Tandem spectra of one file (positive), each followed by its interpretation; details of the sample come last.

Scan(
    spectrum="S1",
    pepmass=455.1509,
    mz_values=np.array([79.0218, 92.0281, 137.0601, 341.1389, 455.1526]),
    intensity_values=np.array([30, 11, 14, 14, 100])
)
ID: Ion formula probably C19H28NaO11+. Another ion of the same compound would help confirm this.

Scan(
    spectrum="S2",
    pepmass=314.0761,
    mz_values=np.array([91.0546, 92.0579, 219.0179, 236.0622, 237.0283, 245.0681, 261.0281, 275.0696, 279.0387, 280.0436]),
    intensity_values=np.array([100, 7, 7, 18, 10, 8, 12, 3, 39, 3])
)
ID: Candidate ion formulas, none certain: C12H16ClF3NO3+ 0.16. Precursor loses H2O + NH3 to 279.0387. Fragments with one fitting formula: 91.0546 C7H7+.

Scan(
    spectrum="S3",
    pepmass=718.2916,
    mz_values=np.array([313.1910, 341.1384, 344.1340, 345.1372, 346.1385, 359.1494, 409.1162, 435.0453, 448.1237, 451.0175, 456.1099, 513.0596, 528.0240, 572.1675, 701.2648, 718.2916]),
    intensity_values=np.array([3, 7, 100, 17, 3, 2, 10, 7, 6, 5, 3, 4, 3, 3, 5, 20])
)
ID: Ion formula probably C32H48NO17+.
Assigned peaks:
  m/z 341.1384 C20H21O5+
  m/z 344.1340 C15H22NO8+
  m/z 701.2648 C32H45O17+ (loss of NH3)
  m/z 718.2916 C32H48NO17+ precursor
